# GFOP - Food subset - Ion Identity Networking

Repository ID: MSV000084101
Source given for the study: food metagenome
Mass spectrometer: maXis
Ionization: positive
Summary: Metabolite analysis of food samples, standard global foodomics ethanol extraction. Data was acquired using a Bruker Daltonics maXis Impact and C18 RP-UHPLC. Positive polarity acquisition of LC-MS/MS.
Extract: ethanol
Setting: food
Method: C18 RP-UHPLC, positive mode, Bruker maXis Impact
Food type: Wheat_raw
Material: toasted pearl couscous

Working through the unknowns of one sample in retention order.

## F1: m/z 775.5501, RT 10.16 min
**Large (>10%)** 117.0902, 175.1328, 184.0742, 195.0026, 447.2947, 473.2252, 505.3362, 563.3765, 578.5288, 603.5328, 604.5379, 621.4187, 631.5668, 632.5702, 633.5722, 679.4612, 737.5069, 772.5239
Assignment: Unassigned.

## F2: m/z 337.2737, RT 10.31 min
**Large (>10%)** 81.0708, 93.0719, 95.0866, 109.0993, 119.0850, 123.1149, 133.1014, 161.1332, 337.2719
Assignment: Composition C21H37O3+; not identified further.

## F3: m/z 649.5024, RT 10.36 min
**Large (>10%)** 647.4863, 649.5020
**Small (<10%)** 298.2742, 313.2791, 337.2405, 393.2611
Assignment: Best ion formula, uncertain: C37H70NaO7+.

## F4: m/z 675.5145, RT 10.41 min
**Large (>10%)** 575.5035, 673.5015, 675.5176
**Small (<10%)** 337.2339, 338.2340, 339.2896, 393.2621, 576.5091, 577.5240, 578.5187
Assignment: Composition C39H72NaO7+; not identified further.

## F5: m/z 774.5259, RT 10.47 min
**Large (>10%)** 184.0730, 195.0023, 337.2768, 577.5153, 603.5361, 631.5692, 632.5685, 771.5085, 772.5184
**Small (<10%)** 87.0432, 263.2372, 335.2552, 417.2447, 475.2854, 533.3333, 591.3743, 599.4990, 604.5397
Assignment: Best ion formula, uncertain: C41H77NO10P+.

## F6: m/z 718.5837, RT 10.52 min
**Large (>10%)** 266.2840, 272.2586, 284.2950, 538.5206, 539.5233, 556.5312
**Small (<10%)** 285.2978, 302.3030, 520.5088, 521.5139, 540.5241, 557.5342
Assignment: Composition C40H80NO9+; not identified further.

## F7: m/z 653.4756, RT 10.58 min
**Large (>10%)** 317.2094 [C20H29O3+], 653.4767 [C39H66NaO6+ (precursor)]
**Small (<10%)** 298.2795, 318.2073, 337.0992, 337.2722 [C21H37O3+], 358.3131, 373.2351, 384.3257, 401.3616 [C24H49O4+]
Assignment: Best ion formula, uncertain: C39H66NaO6+.

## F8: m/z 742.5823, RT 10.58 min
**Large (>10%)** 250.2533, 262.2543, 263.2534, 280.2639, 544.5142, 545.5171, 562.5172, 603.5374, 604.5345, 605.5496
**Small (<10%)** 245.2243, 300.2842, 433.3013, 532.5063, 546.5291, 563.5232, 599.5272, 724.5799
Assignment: Best ion formula, uncertain: C42H80NO9+. This scan alone may not settle the call.

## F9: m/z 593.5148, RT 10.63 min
**Large (>10%)** 263.2372 [C18H31O+], 313.2740 [C19H37O3+], 314.2782, 337.2742 [C21H37O3+], 338.2774, 575.5030 [C37H67O4+ loss of H2O]
**Small (<10%)** 81.0695, 95.0851 [C7H11+], 109.1005 [C8H13+], 121.0996, 123.1162 [C9H15+], 133.0998, 137.1318, 239.2373 [C16H31O+], 245.2265 [C18H29+], 257.2482, 576.5081
Assignment: Best ion formula, uncertain: C37H69O5+.

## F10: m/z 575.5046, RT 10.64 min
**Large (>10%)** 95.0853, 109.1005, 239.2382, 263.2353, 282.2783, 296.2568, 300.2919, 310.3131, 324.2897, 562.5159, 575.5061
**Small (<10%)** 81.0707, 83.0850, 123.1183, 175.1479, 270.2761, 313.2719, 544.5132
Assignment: Small ions: 109.1005 C8H13+, 95.0853 C7H11+, 83.0850 C6H11+.

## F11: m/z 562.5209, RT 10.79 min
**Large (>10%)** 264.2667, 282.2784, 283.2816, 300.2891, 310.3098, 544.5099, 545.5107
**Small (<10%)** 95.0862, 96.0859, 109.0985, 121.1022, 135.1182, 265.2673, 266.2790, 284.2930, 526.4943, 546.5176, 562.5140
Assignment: Composition C36H68NO3+; not identified further.

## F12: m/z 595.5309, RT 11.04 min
**Large (>10%)** 313.2739, 314.2762, 339.2896, 340.2933, 577.5178, 578.5219
**Small (<10%)** 83.0868, 95.0861, 109.1007, 111.1166, 123.1181, 239.2386, 247.2440, 257.2501, 265.2530, 310.3133, 341.2970, 595.5347
Assignment: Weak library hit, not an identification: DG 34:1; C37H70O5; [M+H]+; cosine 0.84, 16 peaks. Tentative formulas, best first: C37H71O5+ (score 0.94, explains 49%). The first would be C37H70O5 as [M+H]+. Assuming C37H71O5+: fragments: 577.5178 C37H69O4+, 339.2896 C21H39O3+, 313.2739 C19H37O3+, 265.2530 C18H33O+, 95.0861 C7H11+. Precursor loses H2O to 577.5178.

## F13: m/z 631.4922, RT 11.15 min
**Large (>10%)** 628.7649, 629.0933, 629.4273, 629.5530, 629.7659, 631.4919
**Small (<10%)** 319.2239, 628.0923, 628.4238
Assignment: Best ion formula, uncertain: C37H68NaO6+. Much of the strong signal is not assigned to this ion.

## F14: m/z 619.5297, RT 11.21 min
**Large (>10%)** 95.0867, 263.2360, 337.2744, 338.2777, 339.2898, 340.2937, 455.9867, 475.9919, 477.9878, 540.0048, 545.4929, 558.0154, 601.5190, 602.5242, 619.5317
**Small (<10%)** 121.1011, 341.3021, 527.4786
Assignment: Ion C39H71O5+, likely [M+H]+ of C39H70O5; structure open.

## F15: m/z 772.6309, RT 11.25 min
**Large (>10%)** 282.2789 [C18H36NO+], 592.5670 [C38H74NO3+ loss of C6H12O6], 593.5699, 610.5782, 611.5801
**Small (<10%)** 247.2434, 264.2680 [C18H34N+], 283.2834, 300.2903, 328.3208 [C20H42NO2+], 574.5567 [C38H72NO2+ loss of C6H14O7], 594.5735, 612.5860
Assignment: Ion C44H86NO9+, likely [M+H]+ of C44H85NO9; structure open. Estimated probability 0.99.

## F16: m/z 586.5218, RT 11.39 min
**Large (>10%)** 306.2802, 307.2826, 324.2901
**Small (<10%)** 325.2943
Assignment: Composition C38H68NO3+; not identified further. This scan alone may not settle the call.

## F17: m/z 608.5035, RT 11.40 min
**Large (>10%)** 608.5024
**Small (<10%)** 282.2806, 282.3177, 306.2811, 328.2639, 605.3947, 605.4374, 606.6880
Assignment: Composition C38H67NNaO3+; not identified further. This ion alone may not settle the call.

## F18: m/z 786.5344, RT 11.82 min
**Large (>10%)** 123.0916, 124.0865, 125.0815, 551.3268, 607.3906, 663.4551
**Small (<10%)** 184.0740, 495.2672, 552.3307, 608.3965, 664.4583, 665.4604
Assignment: Small ions: 125.0815 C5H9N4+, 124.0865 C6H10N3+, 123.0916 C7H11N2+.

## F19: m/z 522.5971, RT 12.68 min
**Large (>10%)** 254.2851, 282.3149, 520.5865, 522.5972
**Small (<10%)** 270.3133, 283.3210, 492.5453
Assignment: Composition C36H76N+; not identified further. This scan alone may not settle the call.

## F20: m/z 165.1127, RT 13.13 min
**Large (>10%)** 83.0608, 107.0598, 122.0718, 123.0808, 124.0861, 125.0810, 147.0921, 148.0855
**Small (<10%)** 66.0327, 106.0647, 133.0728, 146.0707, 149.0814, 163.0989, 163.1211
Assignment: Precursor loses NH3 to 148.0855. Small ions: 124.0861 C6H10N3+, 107.0598 C6H7N2+, 106.0647 C7H8N+, 83.0608 C4H7N2+.
